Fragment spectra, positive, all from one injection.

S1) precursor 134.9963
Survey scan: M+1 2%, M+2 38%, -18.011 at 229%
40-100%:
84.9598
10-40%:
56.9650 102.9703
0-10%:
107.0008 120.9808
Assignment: Probably not a sample metabolite as such: calcium adduct ion, CaC2H7O4+. (p = 0.78). Elutes at 3.7 min. Energy setting: 60.

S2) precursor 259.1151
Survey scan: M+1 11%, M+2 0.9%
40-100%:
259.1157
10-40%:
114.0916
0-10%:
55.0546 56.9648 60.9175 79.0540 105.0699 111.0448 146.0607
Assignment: Fragments with one fitting formula: 114.0916 C6H12NO+, 105.0699 C8H9+, 79.0540 C6H7+, 55.0546 C4H7+. No formula scored well. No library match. Elutes at 3.8 min. Energy setting: 60.

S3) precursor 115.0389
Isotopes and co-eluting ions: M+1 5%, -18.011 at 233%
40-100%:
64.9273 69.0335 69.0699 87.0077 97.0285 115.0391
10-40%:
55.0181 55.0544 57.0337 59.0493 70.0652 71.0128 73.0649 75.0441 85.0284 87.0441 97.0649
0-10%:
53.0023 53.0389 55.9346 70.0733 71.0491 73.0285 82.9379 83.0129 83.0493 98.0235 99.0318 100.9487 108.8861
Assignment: Losses from the precursor: H2O to 97.0285, C2H4 to 87.0077, CH2O to 85.0284, CH2O2 to 69.0335. Fragments with one fitting formula: 97.0285 C5H5O2+, 87.0441 C4H7O2+, 87.0077 C3H3O3+, 85.0284 C4H5O2+, 69.0335 C4H5O+. No formula scored well. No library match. Elutes at 3.8 min. Energy setting: 60.

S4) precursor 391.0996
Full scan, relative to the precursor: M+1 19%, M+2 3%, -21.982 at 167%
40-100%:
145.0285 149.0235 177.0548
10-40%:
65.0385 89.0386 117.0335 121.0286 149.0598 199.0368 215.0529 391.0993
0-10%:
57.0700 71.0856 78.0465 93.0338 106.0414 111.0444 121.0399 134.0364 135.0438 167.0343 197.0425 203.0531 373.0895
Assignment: [M+Na]+ of C17H20O9; best candidate, uncertain: 3-O-Feruloylquinic acid, COc1cc(C=CC(=O)OC2CC(O)(C(=O)O)CC(O)C2O)ccc1O. (p = 0.67). Elutes at 3.9 min. Energy setting: 60.
Chance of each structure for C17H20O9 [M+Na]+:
  3-O-Feruloylquinic acid, COc1cc(C=CC(=O)OC2CC(O)(C(=O)O)CC(O)C2O)ccc1O, p=0.67
  4-Feruloylquinic acid, COc1cc(C=CC(=O)OC2C(O)CC(O)(C(=O)O)CC2O)ccc1O, p=0.12
  COc1ccc(C=CC(=O)OC2C(O)CC(O)(C(=O)O)CC2O)cc1O, p=0.03
  none of these, p=0.18

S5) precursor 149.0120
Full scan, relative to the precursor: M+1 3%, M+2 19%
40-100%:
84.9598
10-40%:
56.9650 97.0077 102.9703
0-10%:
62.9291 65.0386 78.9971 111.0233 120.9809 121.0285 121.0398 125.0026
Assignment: Probably not a sample metabolite as such: calcium adduct ion, CaC3H9O4+. (p = 0.54). Elutes at 3.9 min. Energy setting: 60.

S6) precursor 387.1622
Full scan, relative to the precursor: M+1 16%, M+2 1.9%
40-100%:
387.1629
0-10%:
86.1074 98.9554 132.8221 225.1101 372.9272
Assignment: Losses from the precursor: C6H10O5 to 225.1101. Best ion formula, uncertain: C16H28NaO9+. This scan alone may not settle the call. Elutes at 4.0 min. Energy setting: 60.

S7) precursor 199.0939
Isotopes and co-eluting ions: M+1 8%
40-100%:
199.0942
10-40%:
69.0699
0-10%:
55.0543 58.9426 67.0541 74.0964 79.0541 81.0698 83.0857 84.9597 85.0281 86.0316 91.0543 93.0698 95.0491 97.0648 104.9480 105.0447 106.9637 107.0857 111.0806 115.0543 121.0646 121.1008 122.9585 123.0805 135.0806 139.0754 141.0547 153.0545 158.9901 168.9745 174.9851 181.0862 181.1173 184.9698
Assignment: Fragments with one fitting formula: 153.0545 C8H9O3+, 141.0547 C7H9O3+, 105.0447 C6H5N2+, 69.0699 C5H9+, 55.0543 C4H7+. No formula scored well. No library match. Elutes at 4.1 min. Energy setting: 60.

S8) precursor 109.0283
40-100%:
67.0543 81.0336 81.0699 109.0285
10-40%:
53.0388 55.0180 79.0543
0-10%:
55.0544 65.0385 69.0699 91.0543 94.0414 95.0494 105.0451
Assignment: Losses from the precursor: CO to 81.0336. Ion formula C6H5O2+; adduct and structure open. The spectrum may be mixed. Elutes at 4.1 min. Energy setting: 60.

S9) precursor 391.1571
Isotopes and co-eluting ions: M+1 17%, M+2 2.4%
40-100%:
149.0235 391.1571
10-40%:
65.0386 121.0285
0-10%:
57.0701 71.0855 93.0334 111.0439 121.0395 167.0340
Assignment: Fragments with one fitting formula: 71.0855 C5H11+, 65.0386 C5H5+, 57.0701 C4H9+. Formula candidates: C15H28NaO10+ (score 0.44, explains 86%); C21H27O5S+ (score 0.29, explains 86%). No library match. Elutes at 4.1 min. Energy setting: 60.

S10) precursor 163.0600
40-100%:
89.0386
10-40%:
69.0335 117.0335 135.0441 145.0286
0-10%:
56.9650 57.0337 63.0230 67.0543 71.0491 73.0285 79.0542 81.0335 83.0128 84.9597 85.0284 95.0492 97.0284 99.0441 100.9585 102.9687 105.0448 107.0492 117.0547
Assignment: Best ion formula, uncertain: C6H11O5+. Some main peaks are unassigned, so the spectrum may be mixed. The spectrum may be mixed. Elutes at 4.2 min. Energy setting: 60.

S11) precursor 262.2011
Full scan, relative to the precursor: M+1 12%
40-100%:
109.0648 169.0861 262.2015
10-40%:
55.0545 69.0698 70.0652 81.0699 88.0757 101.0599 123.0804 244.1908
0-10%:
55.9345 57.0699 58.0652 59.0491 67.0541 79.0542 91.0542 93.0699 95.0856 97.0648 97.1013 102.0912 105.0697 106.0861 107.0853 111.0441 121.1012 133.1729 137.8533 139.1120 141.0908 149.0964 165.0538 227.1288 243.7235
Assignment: Losses from the precursor: H2O to 244.1908. Best ion formula, uncertain: C13H28NO4+. (p = 0.73). Elutes at 4.2 min. Energy setting: 60.

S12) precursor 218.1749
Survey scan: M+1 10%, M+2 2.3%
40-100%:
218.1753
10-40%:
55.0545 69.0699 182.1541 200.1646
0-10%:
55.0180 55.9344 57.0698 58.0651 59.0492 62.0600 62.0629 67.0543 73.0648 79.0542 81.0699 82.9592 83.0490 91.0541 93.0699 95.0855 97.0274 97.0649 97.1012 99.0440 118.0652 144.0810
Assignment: Losses from the precursor: H2O to 200.1646, 2 H2O to 182.1541. [M+H]+ of C11H23NO3; best candidate, uncertain: 9-(2-hydroxyethylamino)nonanoic acid, O=C(O)CCCCCCCCNCCO. (p = 0.52). Elutes at 4.3 min. Energy setting: 60.
Chance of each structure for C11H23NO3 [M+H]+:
  9-(2-hydroxyethylamino)nonanoic acid, O=C(O)CCCCCCCCNCCO, p=0.52
  none of these, p=0.48

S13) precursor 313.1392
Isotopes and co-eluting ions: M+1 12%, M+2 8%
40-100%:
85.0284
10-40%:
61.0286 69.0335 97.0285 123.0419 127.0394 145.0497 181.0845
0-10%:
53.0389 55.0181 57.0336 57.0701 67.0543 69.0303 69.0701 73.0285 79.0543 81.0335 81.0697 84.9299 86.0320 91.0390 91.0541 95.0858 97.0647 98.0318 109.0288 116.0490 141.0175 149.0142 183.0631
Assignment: Tentatively Prulaurasin, N#CC(OC1OC(CO)C(O)C(O)C1O)c1ccccc1 or a related isomer (C14H17NO6, [M+NH4]+). Likely class: Organooxygen compounds. (p = 0.57). Elutes at 4.3 min. Energy setting: 60.
Chance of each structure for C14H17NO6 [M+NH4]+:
  Prulaurasin, N#CC(OC1OC(CO)C(O)C(O)C1O)c1ccccc1, p=0.57
  [C-]#[N+]C(OC1OC(CO)C(O)C(O)C1O)c1ccccc1, p=0.06
  none of these, p=0.37

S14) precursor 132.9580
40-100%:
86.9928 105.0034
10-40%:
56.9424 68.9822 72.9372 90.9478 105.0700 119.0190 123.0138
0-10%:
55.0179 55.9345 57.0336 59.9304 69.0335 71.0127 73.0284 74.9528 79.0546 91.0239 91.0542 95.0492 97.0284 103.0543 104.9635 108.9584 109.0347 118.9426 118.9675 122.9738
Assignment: No formula scored well. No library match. The spectrum may be mixed. Elutes at 4.3 min. Energy setting: 60.

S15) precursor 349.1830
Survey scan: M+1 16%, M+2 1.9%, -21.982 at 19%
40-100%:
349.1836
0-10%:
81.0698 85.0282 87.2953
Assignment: Ion formula C14H30NaO8+; adduct and structure open. This ion alone may not settle the call. Elutes at 4.4 min. Energy setting: 60.

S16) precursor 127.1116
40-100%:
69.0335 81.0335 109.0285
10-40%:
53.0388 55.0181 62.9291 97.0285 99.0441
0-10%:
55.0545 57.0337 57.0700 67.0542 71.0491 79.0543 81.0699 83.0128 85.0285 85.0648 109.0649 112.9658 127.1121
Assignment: Likely formula C8H14O ([M+H]+, ion C8H15O+). Some main peaks are unassigned, so the spectrum may be mixed. The spectrum may be mixed. Elutes at 4.4 min. Energy setting: 60.

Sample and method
MS platform: Thermo Q Exactive Orbitrap
Preparation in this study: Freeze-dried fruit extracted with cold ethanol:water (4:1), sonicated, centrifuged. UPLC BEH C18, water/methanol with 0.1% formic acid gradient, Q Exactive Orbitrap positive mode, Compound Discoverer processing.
Run type: pooled QC
Method: positive mode, data-dependent top5 MS2
Sample: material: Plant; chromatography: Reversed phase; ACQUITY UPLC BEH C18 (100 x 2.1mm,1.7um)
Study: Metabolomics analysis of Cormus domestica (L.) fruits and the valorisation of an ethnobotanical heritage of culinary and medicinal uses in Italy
